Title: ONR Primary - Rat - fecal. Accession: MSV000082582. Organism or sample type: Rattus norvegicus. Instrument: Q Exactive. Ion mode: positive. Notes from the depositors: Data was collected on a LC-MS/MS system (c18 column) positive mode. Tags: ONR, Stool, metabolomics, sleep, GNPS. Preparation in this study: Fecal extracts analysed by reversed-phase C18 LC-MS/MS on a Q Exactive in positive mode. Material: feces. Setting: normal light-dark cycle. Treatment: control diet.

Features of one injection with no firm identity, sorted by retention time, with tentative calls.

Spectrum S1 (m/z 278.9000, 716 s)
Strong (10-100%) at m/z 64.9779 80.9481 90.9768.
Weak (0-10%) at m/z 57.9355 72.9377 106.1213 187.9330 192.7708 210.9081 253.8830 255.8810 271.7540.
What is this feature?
Reads as inorganic or metal-containing ion. Estimated probability 0.80.

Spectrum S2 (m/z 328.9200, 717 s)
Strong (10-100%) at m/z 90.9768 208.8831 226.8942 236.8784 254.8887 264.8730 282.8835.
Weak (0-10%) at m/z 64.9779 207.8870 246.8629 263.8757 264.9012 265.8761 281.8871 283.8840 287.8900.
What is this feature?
Reads as inorganic or metal-containing ion. Estimated probability 0.80.

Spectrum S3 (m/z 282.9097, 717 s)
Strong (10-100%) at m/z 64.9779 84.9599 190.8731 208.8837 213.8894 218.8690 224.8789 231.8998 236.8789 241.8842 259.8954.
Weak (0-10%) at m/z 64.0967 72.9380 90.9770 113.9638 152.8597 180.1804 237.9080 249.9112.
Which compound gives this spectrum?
Reads as inorganic or metal-containing ion. Estimated probability 0.80.
